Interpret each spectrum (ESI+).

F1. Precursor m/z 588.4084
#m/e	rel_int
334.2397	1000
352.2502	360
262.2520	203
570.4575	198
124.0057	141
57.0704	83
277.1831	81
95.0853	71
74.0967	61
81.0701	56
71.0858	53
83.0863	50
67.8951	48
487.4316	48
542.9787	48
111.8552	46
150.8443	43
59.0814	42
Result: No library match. Formula: undetermined. By mass alone: 95.0853 C7H11+, 81.0701 C6H9+, 74.0967 C4H12N+, 71.0858 C5H11+, 57.0704 C4H9+. Retention time: 21.9 min.

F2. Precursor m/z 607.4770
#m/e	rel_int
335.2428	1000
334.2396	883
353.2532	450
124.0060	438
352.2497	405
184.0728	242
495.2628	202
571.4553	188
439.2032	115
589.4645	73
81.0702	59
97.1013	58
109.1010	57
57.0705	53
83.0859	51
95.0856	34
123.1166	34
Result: C33H68NO6S+; most likely C33H67NO6S as [M+H]+. No structure assigned. Likely class: Fatty Acyls. What was isolated is the M+1 isotope of that ion. Retention time: 22.0 min.

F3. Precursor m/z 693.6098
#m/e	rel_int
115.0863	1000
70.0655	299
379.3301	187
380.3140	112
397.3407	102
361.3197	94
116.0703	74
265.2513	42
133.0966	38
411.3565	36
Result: C42H81N2O5+; most likely C42H80N2O5 as [M+H]+. No structure assigned. Retention time: 22.0 min.
Structure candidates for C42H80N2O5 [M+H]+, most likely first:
- CCCCCCCCCCCCCCCC(CC(=O)NC(CCCN)C(=O)O)OC(=O)CCCCCCCCCC1CC1CCCCCC, p=24%
- CCCCCCCCCC=CCCCCCCCC(=O)OC(CCCCCCCCC)CCCCCCCC(=O)NC(CCCN)C(=O)O, p=3%
- CCCCCCCCC=CCCCCCCCCC(=O)OC(CCCCCCCCCCCCCCC)CC(=O)NC(CCCN)C(=O)O (in silico), p=3%
- something else, p=70%
Annotated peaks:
- m/z 70.0655 C4H8N+
- m/z 115.0863 C5H11N2O+
- m/z 116.0703 C5H10NO2+
- m/z 265.2513 C18H33O+
- m/z 361.3197 C23H41N2O+
- m/z 379.3301 C23H43N2O2+
- m/z 380.3140 C23H42NO3+
- m/z 397.3407 C23H45N2O3+

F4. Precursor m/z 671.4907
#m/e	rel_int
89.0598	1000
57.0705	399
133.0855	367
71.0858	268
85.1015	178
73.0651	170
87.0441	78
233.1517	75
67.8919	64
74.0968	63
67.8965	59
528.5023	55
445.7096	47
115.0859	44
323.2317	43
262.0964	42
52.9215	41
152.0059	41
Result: Tentatively CCCCCCCCCCCCOCCOCCOCCOCCOCCOCCOCCOCCOCCOCCOCCO or a related isomer (C34H70O12, [M+H]+). Retention time: 22.2 min.
Structure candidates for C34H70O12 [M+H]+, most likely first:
- CCCCCCCCCCCCOCCOCCOCCOCCOCCOCCOCCOCCOCCOCCOCCO, p=51%
- something else, p=49%
Annotated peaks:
- m/z 57.0705 C4H9+
- m/z 71.0858 C5H11+
- m/z 73.0651 C4H9O+
- m/z 85.1015 C6H13+
- m/z 87.0441 C4H7O2+
- m/z 89.0598 C4H9O2+
- m/z 133.0855 C6H13O3+

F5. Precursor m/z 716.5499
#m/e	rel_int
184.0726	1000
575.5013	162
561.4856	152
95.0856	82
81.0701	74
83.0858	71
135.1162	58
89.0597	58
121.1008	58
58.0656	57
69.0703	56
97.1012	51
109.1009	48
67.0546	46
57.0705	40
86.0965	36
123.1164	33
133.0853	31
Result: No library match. Formula: undetermined. By mass alone: 135.1162 C10H15+, 121.1008 C9H13+, 97.1012 C7H13+, 95.0856 C7H11+, 89.0597 C4H9O2+, 83.0858 C6H11+, 81.0701 C6H9+, 69.0703 C5H9+, 58.0656 C3H8N+. Retention time: 22.2 min.

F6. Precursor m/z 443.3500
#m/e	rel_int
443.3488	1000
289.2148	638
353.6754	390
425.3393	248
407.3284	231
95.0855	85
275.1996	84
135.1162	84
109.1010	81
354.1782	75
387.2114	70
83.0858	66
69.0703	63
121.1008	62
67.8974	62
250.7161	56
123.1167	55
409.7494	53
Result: C29H47O3+; most likely C29H46O3 as [M+H]+. No structure assigned. Retention time: 22.2 min.
Structure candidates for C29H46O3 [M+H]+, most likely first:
- CC1(CO)CCC2(C)CCC3C(=CC(=O)C4C3(C)CCC3C(C)(C)C(O)CCC34C)C2C1, p=10%
- something else, p=90%
Annotated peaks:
- m/z 69.0703 C5H9+
- m/z 83.0858 C6H11+
- m/z 95.0855 C7H11+
- m/z 109.1010 C8H13+
- m/z 121.1008 C9H13+
- m/z 123.1167 C9H15+
- m/z 135.1162 C10H15+
- m/z 275.1996 C18H27O2+
- m/z 289.2148 C19H29O2+
- m/z 425.3393 C29H45O2+ (H2O lost)
- m/z 443.3488 C29H47O3+ (precursor)

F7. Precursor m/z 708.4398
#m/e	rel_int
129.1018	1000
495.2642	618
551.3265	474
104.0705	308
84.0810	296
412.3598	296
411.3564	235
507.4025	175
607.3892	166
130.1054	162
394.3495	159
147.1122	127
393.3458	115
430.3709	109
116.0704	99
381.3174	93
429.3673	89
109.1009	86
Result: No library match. Formula: undetermined. By mass alone: 147.1122 C6H15N2O2+, 129.1018 C6H13N2O+, 116.0704 C5H10NO2+, 109.1009 C8H13+, 104.0705 C4H10NO2+, 84.0810 C5H10N+. Retention time: 22.2 min.

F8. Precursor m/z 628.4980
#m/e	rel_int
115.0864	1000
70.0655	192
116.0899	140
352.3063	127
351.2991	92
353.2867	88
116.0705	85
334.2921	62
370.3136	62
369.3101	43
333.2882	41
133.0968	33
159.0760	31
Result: Composition C32H70NO10+; not identified further. A better scan would help confirm this. Some main peaks are unassigned, so the spectrum may be mixed. Retention time: 22.3 min.

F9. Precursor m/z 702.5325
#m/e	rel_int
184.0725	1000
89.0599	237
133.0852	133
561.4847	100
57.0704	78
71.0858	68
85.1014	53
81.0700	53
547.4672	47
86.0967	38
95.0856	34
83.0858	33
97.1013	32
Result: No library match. Formula: undetermined. By mass alone: 89.0599 C4H9O2+, 85.1014 C6H13+, 81.0700 C6H9+, 71.0858 C5H11+, 57.0704 C4H9+. Retention time: 22.4 min.

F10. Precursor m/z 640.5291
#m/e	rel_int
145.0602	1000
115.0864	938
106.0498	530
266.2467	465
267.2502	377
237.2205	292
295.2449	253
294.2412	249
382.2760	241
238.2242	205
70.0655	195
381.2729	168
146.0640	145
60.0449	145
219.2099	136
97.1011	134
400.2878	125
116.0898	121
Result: C37H71N2O6+; most likely C37H70N2O6 as [M+H]+. No structure assigned. What was isolated is the M+1 isotope of that ion. Retention time: 22.4 min.

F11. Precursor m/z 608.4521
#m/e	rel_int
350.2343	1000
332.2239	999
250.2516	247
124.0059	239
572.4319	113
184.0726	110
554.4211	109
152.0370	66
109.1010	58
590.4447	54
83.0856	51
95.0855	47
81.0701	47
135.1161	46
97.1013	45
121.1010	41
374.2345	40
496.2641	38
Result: Tentatively RIF-1, CC(C)CCCCCCCCCCC(O)C(=O)NC(CS(=O)(=O)O)C(O)CC(O)CCCCCCCCCC(C)C or a related isomer (C32H65NO7S, [M+H]+). Retention time: 22.4 min.
Structure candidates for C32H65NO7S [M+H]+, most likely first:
- RIF-1, CC(C)CCCCCCCCCCC(O)C(=O)NC(CS(=O)(=O)O)C(O)CC(O)CCCCCCCCCC(C)C, p=24%
- something else, p=76%
Annotated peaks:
- m/z 81.0701 C6H9+
- m/z 83.0856 C6H11+
- m/z 95.0855 C7H11+
- m/z 97.1013 C7H13+
- m/z 109.1010 C8H13+
- m/z 121.1010 C9H13+
- m/z 124.0059 C2H6NO3S+
- m/z 135.1161 C10H15+
- m/z 152.0370 C4H10NO3S+
- m/z 184.0726 C9H12O4+•
- m/z 250.2516 C17H32N+
- m/z 332.2239 C17H34NO3S+
- m/z 350.2343 C17H36NO4S+
- m/z 554.4211 C32H60NO4S+ (3 H2O lost)
- m/z 572.4319 C32H62NO5S+ (2 H2O lost)
- m/z 590.4447 C32H64NO6S+ (H2O lost)

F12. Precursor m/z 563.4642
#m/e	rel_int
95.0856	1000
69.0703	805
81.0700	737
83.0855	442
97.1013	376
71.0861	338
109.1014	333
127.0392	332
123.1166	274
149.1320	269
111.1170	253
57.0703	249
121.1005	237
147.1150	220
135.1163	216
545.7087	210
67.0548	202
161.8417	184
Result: Ion formula probably C35H63O5+. Retention time: 22.4 min.
Annotated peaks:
- m/z 57.0703 C4H9+
- m/z 67.0548 C5H7+
- m/z 69.0703 C5H9+
- m/z 71.0861 C5H11+
- m/z 81.0700 C6H9+
- m/z 83.0855 C6H11+
- m/z 95.0856 C7H11+
- m/z 97.1013 C7H13+
- m/z 109.1014 C8H13+
- m/z 111.1170 C8H15+
- m/z 121.1005 C9H13+
- m/z 123.1166 C9H15+
- m/z 127.0392 C6H7O3+
- m/z 135.1163 C10H15+
- m/z 149.1320 C11H17+

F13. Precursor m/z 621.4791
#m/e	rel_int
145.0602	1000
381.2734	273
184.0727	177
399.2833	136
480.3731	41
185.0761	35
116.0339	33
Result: Ion formula probably C36H65N2O6+. Another ion of the same compound would help confirm this. Retention time: 22.5 min.
Annotated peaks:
- m/z 145.0602 C5H9N2O3+
- m/z 184.0727 C9H12O4+•
- m/z 381.2734 C21H37N2O4+
- m/z 399.2833 C21H39N2O5+

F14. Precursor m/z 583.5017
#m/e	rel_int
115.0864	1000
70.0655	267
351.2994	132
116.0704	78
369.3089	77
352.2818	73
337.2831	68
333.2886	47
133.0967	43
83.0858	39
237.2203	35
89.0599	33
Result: Tentatively CCCCCCCCCCCCCCC(=O)OC(CCCCCC)CCCCCCC(=O)NC(CCCN)C(=O)O or a related isomer (C34H66N2O5, [M+H]+). Retention time: 22.5 min.
Structure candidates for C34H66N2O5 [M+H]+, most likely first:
- CCCCCCCCCCCCCCC(=O)OC(CCCCCC)CCCCCCC(=O)NC(CCCN)C(=O)O, p=15%
- CCCCCCCCCCCC(CC(=O)NC(CCCN)C(=O)O)OC(=O)CCCCCCCCCCCC(C)C (in silico), p=5%
- something else, p=80%
Annotated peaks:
- m/z 70.0655 C4H8N+
- m/z 115.0864 C5H11N2O+
- m/z 116.0704 C5H10NO2+
- m/z 133.0967 C5H13N2O2+
- m/z 337.2831 C20H37N2O2+
- m/z 351.2994 C21H39N2O2+

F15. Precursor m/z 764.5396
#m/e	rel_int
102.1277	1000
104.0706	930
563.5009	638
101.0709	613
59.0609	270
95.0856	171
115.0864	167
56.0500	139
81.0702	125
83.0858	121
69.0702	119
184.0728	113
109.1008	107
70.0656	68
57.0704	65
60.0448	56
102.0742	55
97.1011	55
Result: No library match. Formula: undetermined. By mass alone: 115.0864 C5H11N2O+, 109.1008 C8H13+, 104.0706 C4H10NO2+, 102.1277 C6H16N+, 101.0709 C4H9N2O+, 97.1011 C7H13+, 95.0856 C7H11+, 83.0858 C6H11+, 81.0702 C6H9+, 70.0656 C4H8N+, 69.0702 C5H9+, 60.0448 C2H6NO+, 59.0609 C2H7N2+, 57.0704 C4H9+, 56.0500 C3H6N+. Retention time: 22.5 min.

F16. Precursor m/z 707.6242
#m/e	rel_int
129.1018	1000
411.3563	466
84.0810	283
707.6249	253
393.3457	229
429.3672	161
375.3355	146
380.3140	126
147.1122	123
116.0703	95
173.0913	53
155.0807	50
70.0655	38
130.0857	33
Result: Ion formula probably C43H83N2O5+. Retention time: 22.6 min.
Annotated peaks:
- m/z 84.0810 C5H10N+
- m/z 116.0703 C5H10NO2+
- m/z 129.1018 C6H13N2O+
- m/z 147.1122 C6H15N2O2+
- m/z 155.0807 C7H11N2O2+
- m/z 173.0913 C7H13N2O3+
- m/z 375.3355 C24H43N2O+
- m/z 380.3140 C23H42NO3+
- m/z 393.3457 C24H45N2O2+
- m/z 411.3563 C24H47N2O3+
- m/z 429.3672 C24H49N2O4+
- m/z 707.6249 C43H83N2O5+ (precursor)

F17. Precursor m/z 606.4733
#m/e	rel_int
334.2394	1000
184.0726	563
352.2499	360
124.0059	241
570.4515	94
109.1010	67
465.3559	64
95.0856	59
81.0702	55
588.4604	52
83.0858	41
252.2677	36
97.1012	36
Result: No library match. Ranked ion formulas (unconfirmed): C33H68NO6S+ 0.23. By mass alone: 109.1010 C8H13+, 95.0856 C7H11+, 81.0702 C6H9+. Retention time: 22.6 min.

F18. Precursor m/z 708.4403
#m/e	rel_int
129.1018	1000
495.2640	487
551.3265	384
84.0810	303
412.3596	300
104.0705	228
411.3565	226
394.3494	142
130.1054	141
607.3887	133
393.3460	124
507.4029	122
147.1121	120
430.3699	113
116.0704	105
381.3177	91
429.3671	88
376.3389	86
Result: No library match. Formula: undetermined. By mass alone: 147.1121 C6H15N2O2+, 129.1018 C6H13N2O+, 116.0704 C5H10NO2+, 104.0705 C4H10NO2+, 84.0810 C5H10N+. Retention time: 22.6 min.

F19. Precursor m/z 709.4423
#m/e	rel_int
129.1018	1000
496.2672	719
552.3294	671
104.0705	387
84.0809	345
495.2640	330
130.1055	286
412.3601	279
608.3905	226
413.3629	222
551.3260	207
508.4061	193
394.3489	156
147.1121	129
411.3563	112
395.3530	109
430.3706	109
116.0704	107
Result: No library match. Formula: undetermined. By mass alone: 147.1121 C6H15N2O2+, 129.1018 C6H13N2O+, 116.0704 C5H10NO2+, 104.0705 C4H10NO2+, 84.0809 C5H10N+. Retention time: 22.7 min.

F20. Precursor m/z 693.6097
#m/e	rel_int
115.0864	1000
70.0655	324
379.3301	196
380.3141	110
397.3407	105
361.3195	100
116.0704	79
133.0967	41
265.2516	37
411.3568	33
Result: C42H81N2O5+; most likely C42H80N2O5 as [M+H]+. No structure assigned. Retention time: 22.7 min.
Structure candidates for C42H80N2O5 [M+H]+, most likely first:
- CCCCCCCCCCCCCCCC(CC(=O)NC(CCCN)C(=O)O)OC(=O)CCCCCCCCCC1CC1CCCCCC, p=24%
- CCCCCCCCCC=CCCCCCCCC(=O)OC(CCCCCCCCC)CCCCCCCC(=O)NC(CCCN)C(=O)O, p=3%
- CCCCCCCCC=CCCCCCCCCC(=O)OC(CCCCCCCCCCCCCCC)CC(=O)NC(CCCN)C(=O)O (in silico), p=3%
- something else, p=70%
Annotated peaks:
- m/z 70.0655 C4H8N+
- m/z 115.0864 C5H11N2O+
- m/z 116.0704 C5H10NO2+
- m/z 133.0967 C5H13N2O2+
- m/z 361.3195 C23H41N2O+
- m/z 379.3301 C23H43N2O2+
- m/z 380.3141 C23H42NO3+
- m/z 397.3407 C23H45N2O3+

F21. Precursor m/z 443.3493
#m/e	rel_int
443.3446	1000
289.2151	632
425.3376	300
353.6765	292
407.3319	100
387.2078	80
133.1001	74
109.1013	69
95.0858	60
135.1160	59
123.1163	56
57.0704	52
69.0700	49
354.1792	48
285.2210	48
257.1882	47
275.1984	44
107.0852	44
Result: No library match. Formula: undetermined. By mass alone: 135.1160 C10H15+, 123.1163 C9H15+, 109.1013 C8H13+, 107.0852 C8H11+, 95.0858 C7H11+, 69.0700 C5H9+, 57.0704 C4H9+. Retention time: 22.7 min.

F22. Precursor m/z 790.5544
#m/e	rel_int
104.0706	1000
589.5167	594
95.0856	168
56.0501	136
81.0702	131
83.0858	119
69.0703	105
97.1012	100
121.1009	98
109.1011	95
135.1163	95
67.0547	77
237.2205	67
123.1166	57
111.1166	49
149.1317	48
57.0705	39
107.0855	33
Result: Probably PS 36:1, C42H80NO10P, as [M+H]+. Retention time: 22.8 min.
Annotated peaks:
- m/z 56.0501 C3H6N+
- m/z 67.0547 C5H7+
- m/z 69.0703 C5H9+
- m/z 81.0702 C6H9+
- m/z 83.0858 C6H11+
- m/z 95.0856 C7H11+
- m/z 97.1012 C7H13+
- m/z 104.0706 C4H10NO2+
- m/z 109.1011 C8H13+
- m/z 111.1166 C8H15+
- m/z 121.1009 C9H13+
- m/z 123.1166 C9H15+
- m/z 135.1163 C10H15+
- m/z 149.1317 C11H17+
- m/z 237.2205 C16H29O+
- m/z 589.5167 C38H69O4+

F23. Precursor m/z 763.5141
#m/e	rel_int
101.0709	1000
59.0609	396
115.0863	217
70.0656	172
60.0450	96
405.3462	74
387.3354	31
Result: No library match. Formula: undetermined. By mass alone: 115.0863 C5H11N2O+, 101.0709 C4H9N2O+, 70.0656 C4H8N+, 60.0450 C2H6NO+, 59.0609 C2H7N2+. Retention time: 22.8 min.

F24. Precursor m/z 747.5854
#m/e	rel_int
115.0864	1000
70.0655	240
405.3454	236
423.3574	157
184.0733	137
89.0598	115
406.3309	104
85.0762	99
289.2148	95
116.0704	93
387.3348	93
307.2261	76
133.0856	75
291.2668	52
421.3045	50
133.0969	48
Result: Ion formula probably C44H79N2O7+. Retention time: 22.8 min.
Annotated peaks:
- m/z 70.0655 C4H8N+
- m/z 85.0762 C4H9N2+
- m/z 115.0864 C5H11N2O+
- m/z 116.0704 C5H10NO2+
- m/z 133.0969 C5H13N2O2+
- m/z 184.0733 C9H12O4+•
- m/z 289.2148 C19H29O2+
- m/z 291.2668 C20H35O+
- m/z 307.2261 C19H31O3+
- m/z 387.3348 C25H43N2O+
- m/z 405.3454 C25H45N2O2+
- m/z 406.3309 C25H44NO3+
- m/z 421.3045 C24H41N2O4+
- m/z 423.3574 C25H47N2O3+

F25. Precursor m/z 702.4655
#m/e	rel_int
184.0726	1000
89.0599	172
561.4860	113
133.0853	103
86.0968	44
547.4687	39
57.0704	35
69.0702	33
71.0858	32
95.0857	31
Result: Ion formula probably C37H69NO9P+. Retention time: 22.9 min.
Annotated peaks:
- m/z 86.0968 C5H12N+
- m/z 184.0726 C5H15NO4P+
- m/z 561.4860 C36H65O4+

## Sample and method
Organism or sample type: Erythrobacter vulgaris
MS platform: Q Exactive Plus
Preparation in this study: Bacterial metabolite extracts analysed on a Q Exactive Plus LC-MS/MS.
Material: bacterial metabolite extract
Setting: Wadden Sea isolate
Title: microbeMASST submission MPI Bremen
Accession: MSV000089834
